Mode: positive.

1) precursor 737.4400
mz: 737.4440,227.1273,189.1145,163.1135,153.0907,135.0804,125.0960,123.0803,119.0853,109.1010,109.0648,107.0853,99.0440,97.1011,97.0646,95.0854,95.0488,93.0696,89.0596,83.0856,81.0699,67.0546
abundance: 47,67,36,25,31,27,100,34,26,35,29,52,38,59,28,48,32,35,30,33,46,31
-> Ion formula probably C40H65O12+. A better scan would help confirm this. It comes off at 5.1 min.
Fragment ions: 67.0546 = C5H7+; 81.0699 = C6H9+; 83.0856 = C6H11+; 89.0596 = C4H9O2+; 93.0696 = C7H9+; 95.0488 = C6H7O+; 95.0854 = C7H11+; 97.0646 = C6H9O+; 97.1011 = C7H13+; 99.0440 = C5H7O2+; 107.0853 = C8H11+; 109.0648 = C7H9O+; 109.1010 = C8H13+; 119.0853 = C9H11+; 153.0907 = C9H13O2+; 227.1273 = C12H19O4+; 737.4440 = C40H65O12+ (precursor)

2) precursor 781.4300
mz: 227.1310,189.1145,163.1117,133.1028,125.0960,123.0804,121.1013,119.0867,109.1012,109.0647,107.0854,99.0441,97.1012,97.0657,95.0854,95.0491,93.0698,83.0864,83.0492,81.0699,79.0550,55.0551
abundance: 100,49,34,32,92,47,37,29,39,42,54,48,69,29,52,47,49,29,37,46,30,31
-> Ion formula probably C39H66NaO14+. This ion alone may not settle the call. It comes off at 5.1 min.
Fragment ions: 55.0551 = C4H7+; 79.0550 = C6H7+; 81.0699 = C6H9+; 83.0492 = C5H7O+; 83.0864 = C6H11+; 93.0698 = C7H9+; 95.0491 = C6H7O+; 95.0854 = C7H11+; 97.0657 = C6H9O+; 97.1012 = C7H13+; 99.0441 = C5H7O2+; 107.0854 = C8H11+; 109.0647 = C7H9O+; 109.1012 = C8H13+; 119.0867 = C9H11+; 121.1013 = C9H13+; 163.1117 = C11H15O+

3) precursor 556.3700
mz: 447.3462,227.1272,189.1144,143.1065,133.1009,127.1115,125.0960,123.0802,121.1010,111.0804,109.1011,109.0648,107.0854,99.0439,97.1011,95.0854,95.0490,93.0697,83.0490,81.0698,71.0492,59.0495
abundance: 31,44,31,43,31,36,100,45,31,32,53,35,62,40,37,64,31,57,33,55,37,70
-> Ion formula probably C27H50N5O7+. This spectrum alone may not be enough to confirm it. It comes off at 5.1 min.
Fragment ions: 59.0495 = C3H7O+; 71.0492 = C4H7O+; 81.0698 = C6H9+; 83.0490 = C5H7O+; 93.0697 = C7H9+; 95.0490 = C6H7O+; 95.0854 = C7H11+; 97.1011 = C7H13+; 99.0439 = C5H7O2+; 107.0854 = C8H11+; 109.0648 = C7H9O+; 109.1011 = C8H13+; 111.0804 = C7H11O+; 121.1010 = C9H13+; 127.1115 = C8H15O+; 133.1009 = C10H13+; 143.1065 = C8H15O2+

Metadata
Sample origin: Homo sapiens
Mass spectrometer: Q Exactive
Preparation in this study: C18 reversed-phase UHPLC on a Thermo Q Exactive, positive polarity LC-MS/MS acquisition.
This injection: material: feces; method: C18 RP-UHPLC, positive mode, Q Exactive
Dataset: ONR HumanStudy
Keywords: Sleep
Accession: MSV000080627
